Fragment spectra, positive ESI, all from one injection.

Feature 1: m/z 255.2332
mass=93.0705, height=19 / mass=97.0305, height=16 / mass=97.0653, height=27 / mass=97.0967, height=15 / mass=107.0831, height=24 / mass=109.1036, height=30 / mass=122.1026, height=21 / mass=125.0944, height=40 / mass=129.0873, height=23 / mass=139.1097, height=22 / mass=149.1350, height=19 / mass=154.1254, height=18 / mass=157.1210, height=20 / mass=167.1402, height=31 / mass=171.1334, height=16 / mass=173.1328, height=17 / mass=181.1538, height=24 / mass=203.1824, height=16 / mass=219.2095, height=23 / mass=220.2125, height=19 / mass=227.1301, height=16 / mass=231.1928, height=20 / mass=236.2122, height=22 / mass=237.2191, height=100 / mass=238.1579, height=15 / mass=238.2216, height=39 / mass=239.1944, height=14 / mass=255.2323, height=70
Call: Ion formula probably C16H31O2+. Much of the strong signal is not assigned to this ion. Elutes at 5.7 min.

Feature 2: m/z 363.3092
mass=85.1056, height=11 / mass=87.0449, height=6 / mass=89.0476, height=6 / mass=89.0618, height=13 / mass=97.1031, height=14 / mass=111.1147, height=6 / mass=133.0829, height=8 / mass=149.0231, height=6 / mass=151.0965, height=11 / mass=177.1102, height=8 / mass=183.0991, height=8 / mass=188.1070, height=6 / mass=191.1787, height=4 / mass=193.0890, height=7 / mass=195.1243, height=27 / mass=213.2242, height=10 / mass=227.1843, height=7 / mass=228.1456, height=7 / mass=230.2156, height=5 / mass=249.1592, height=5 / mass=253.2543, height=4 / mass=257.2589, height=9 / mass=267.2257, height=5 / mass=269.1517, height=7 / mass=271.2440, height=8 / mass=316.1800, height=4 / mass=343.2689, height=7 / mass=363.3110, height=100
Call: Likely formula C20H42O5 ([M+H]+, ion C20H43O5+). Elutes at 5.8 min.

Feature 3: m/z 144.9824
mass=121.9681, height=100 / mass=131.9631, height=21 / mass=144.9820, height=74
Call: Ion formula probably C5H2N2NaS+. A better scan would help confirm this. Much of the strong signal is not assigned to this ion. Elutes at 5.8 min.

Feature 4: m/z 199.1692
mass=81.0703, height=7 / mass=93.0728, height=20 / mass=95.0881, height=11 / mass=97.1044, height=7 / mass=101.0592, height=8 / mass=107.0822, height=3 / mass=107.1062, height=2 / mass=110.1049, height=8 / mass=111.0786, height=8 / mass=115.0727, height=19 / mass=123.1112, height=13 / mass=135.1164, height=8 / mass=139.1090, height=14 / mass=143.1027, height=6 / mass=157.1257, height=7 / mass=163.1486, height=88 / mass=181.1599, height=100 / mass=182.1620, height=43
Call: Composition C12H23O2+; not identified further. A better scan would help confirm this. Elutes at 5.8 min.

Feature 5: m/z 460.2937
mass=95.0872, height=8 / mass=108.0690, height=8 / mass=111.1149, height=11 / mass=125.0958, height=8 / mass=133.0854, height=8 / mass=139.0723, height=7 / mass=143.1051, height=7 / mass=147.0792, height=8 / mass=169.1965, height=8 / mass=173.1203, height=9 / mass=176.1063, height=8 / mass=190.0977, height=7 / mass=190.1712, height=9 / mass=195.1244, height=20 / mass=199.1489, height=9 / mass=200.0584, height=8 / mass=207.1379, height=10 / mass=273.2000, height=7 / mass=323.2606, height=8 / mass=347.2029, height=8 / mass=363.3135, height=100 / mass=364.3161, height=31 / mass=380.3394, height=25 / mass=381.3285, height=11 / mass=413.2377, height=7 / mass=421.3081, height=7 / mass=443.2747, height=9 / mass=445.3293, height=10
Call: Composition C20H46NO8S+; not identified further. A better scan would help confirm this. Elutes at 5.8 min.

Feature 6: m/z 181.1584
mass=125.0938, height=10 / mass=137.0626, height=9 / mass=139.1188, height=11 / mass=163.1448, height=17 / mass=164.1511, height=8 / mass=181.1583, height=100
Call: Likely formula C12H20O ([M+H]+, ion C12H21O+). Elutes at 5.8 min.

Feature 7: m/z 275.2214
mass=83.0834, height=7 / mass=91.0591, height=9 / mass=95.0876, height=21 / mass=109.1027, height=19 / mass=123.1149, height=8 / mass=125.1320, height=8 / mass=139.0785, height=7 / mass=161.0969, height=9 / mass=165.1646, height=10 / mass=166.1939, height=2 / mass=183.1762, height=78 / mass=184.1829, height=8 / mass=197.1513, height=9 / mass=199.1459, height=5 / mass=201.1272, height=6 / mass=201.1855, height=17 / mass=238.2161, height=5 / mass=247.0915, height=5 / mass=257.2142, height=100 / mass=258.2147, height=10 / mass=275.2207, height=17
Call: Composition C15H31O4+; not identified further. A better scan would help confirm this. Elutes at 5.8 min.

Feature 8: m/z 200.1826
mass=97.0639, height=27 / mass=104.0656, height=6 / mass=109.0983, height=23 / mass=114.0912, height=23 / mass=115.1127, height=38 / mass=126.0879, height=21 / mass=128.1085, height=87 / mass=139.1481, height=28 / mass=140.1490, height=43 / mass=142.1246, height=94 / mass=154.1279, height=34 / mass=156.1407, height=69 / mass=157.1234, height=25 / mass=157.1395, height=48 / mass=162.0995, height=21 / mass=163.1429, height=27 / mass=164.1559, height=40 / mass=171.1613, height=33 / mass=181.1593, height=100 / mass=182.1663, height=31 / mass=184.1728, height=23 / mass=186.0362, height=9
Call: No confident formula. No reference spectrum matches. Elutes at 5.8 min.

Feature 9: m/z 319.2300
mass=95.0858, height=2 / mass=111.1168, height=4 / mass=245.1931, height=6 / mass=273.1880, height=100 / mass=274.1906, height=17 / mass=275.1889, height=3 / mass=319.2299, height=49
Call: Losses from the precursor: C2H6O to 273.1880. Formula candidates: C17H35O3S+ (score 0.81, explains 70%). If right, neutral C17H34O3S, [M+H]+. Assuming C17H35O3S+: assigned ions: 273.1880 C15H29O2S+, 245.1931 C14H29OS+. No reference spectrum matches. Elutes at 5.9 min.

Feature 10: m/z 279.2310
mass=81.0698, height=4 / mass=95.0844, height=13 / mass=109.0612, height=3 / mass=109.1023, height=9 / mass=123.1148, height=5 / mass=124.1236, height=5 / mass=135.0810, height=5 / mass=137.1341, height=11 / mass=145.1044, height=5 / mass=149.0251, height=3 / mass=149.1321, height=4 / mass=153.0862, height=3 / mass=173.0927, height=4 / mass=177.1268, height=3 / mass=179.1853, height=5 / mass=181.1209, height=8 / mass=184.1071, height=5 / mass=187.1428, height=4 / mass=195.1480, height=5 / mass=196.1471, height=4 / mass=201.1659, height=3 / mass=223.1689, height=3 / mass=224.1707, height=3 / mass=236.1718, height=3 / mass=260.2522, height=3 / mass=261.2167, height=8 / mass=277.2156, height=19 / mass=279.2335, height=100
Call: Composition C18H31O2+; not identified further. Elutes at 5.9 min.

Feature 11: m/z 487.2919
mass=89.0593, height=7 C4H9O2+ / mass=95.0478, height=3 / mass=97.0976, height=2 / mass=133.0897, height=5 / mass=177.1172, height=2 / mass=193.1664, height=3 / mass=207.1473, height=2 / mass=213.0499, height=3 / mass=221.1622, height=3 / mass=222.1229, height=3 / mass=223.1615, height=2 / mass=227.1401, height=2 / mass=229.9314, height=2 / mass=239.1493, height=14 C10H23O6+ / mass=240.1552, height=3 / mass=301.2672, height=4 / mass=357.1923, height=3 / mass=407.3368, height=100 C22H47O6+ / mass=408.3425, height=32 / mass=409.3416, height=5 / mass=435.3239, height=2 / mass=485.3344, height=2
Call: Ion formula probably C22H47O9S+. This ion alone may not settle the call. (p = 0.71). Elutes at 5.9 min.

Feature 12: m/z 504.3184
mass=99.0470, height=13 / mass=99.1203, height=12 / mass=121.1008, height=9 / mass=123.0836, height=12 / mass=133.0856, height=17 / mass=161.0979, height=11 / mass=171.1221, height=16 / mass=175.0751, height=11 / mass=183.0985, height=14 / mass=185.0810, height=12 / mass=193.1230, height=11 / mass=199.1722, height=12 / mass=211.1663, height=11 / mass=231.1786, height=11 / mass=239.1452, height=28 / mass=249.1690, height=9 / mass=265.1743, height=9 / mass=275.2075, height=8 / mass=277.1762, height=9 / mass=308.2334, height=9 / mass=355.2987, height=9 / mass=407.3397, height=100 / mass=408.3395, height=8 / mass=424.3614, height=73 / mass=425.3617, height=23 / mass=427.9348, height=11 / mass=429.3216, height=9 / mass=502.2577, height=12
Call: Ion formula probably C22H50NO9S+. A better scan would help confirm this. Elutes at 5.9 min.

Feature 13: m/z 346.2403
mass=83.0852, height=17 C6H11+ / mass=95.0878, height=20 / mass=97.1005, height=42 C7H13+ / mass=111.1173, height=47 C8H15+ / mass=123.0812, height=14 C8H11O+ / mass=125.1333, height=74 C9H17+ / mass=133.0978, height=14 / mass=135.1172, height=16 C10H15+ / mass=153.1620, height=35 / mass=163.0777, height=10 C7H15O2S+ / mass=165.0487, height=9 / mass=197.1527, height=13 C12H21O2+ / mass=207.2026, height=12 / mass=221.1182, height=9 / mass=225.2190, height=8 C15H29O+ / mass=231.0623, height=8 / mass=235.2049, height=9 C16H27O+ / mass=238.1931, height=10 / mass=253.2121, height=15 / mass=255.2297, height=100 C16H31O2+ / mass=256.2399, height=7 / mass=273.1233, height=11 / mass=284.2961, height=8 / mass=319.2139, height=11 / mass=323.2199, height=18 / mass=327.2535, height=11 / mass=328.2324, height=11 C18H34NO2S+ / mass=344.3133, height=71
Call: Ion formula probably C18H36NO3S+. (p = 0.84). Elutes at 5.9 min.

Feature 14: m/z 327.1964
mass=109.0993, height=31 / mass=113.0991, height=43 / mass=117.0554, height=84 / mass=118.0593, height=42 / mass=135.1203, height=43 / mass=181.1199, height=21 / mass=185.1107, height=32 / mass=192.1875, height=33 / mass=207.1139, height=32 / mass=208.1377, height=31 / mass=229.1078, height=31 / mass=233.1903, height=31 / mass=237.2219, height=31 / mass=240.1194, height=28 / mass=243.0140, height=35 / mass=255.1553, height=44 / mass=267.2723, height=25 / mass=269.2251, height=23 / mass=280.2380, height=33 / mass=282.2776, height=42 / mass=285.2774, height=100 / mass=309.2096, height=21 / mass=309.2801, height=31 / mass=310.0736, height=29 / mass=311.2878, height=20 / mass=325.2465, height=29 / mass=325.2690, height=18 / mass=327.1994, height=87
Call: Ion formula probably C18H31O3S+. A better scan would help confirm this. Much of the strong signal is not assigned to this ion. Elutes at 5.9 min.

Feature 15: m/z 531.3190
mass=89.0592, height=8 C4H9O2+ / mass=90.0617, height=3 / mass=93.0700, height=4 / mass=112.1181, height=4 / mass=117.0872, height=4 / mass=125.0948, height=5 C8H13O+ / mass=133.0870, height=15 C6H13O3+ / mass=134.0870, height=4 / mass=177.1131, height=12 C8H17O4+ / mass=195.1265, height=4 / mass=210.1976, height=3 / mass=223.1313, height=5 C13H19O3+ / mass=257.2452, height=12 C16H33O2+ / mass=258.2560, height=6 / mass=274.1658, height=4 / mass=277.2214, height=5 C15H33O2S+ / mass=283.1760, height=15 C12H27O7+ / mass=284.1776, height=9 / mass=292.2328, height=4 / mass=301.2734, height=4 C18H37O3+ / mass=314.2369, height=4 / mass=331.2019, height=4 / mass=451.3620, height=100 C24H51O7+ / mass=452.3634, height=24 / mass=453.3825, height=5 / mass=512.3840, height=4 / mass=528.4224, height=6 / mass=529.4149, height=5
Call: Tentatively CCCCCCCCCCCCOCCOCCOCCOCCOCCOCCOS(=O)(=O)O or a related isomer (C24H50O10S, [M+H]+). (p = 0.61). Elutes at 6.0 min.
Candidates for C24H50O10S [M+H]+, with the chance of each: CCCCCCCCCCCCOCCOCCOCCOCCOCCOCCOS(=O)(=O)O, p=0.61; other, p=0.39

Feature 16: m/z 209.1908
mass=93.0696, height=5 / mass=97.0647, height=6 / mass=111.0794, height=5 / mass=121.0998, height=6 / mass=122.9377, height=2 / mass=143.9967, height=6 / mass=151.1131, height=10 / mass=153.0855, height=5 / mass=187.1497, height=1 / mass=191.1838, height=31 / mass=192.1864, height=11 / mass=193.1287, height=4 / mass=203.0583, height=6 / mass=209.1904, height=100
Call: Composition C14H25O+; not identified further. A better scan would help confirm this. Elutes at 6.0 min.

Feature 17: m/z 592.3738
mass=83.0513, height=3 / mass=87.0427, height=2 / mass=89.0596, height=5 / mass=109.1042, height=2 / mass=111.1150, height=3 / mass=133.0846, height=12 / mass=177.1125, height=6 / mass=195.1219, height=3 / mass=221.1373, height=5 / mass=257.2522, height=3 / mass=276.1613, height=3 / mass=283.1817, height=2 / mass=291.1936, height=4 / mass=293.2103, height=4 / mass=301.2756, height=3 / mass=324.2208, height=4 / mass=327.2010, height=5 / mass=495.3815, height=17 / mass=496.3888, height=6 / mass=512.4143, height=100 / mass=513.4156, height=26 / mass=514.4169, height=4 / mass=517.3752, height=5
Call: Ion formula probably C26H58NO11S+. Elutes at 6.0 min.

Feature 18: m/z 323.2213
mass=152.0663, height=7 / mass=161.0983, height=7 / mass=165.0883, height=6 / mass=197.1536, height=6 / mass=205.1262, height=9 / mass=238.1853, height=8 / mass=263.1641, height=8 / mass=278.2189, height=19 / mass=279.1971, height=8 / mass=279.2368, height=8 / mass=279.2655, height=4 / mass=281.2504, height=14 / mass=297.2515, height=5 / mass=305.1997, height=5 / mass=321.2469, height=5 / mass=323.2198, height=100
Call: Ion formula probably C19H31O4+. A better scan would help confirm this. Elutes at 6.1 min.

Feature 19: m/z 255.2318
mass=93.0705, height=21 C7H9+ / mass=95.0866, height=18 C7H11+ / mass=97.1023, height=28 C7H13+ / mass=98.1040, height=8 / mass=109.0982, height=14 / mass=111.1181, height=14 / mass=113.0932, height=14 / mass=114.1414, height=11 / mass=116.1135, height=8 / mass=121.0925, height=10 / mass=123.1168, height=21 C9H15+ / mass=125.0932, height=13 / mass=127.1470, height=9 C9H19+ / mass=129.0910, height=23 C7H13O2+ / mass=139.1120, height=10 C9H15O+ / mass=150.1363, height=9 / mass=155.1465, height=8 / mass=163.1441, height=11 / mass=167.1406, height=13 / mass=177.1642, height=22 C13H21+ / mass=181.1572, height=10 C12H21O+ / mass=195.1769, height=8 / mass=199.1715, height=17 / mass=213.1905, height=13 / mass=219.2124, height=40 / mass=237.2220, height=100 C16H29O+ / mass=238.2286, height=13 / mass=255.2330, height=79 precursor
Call: Probably FA 16:1, C16H30O2, as [M+H]+. (p = 0.90). Elutes at 6.1 min.

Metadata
Species: Homo sapiens
MS platform: maXis
Study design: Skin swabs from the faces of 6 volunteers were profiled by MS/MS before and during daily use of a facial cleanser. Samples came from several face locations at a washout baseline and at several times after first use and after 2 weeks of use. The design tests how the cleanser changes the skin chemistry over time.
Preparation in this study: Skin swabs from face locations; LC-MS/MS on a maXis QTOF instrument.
Time: day 14, 24 hours after use
Material: facial skin swab
Treatment: Colgate facial cleanser
Dataset: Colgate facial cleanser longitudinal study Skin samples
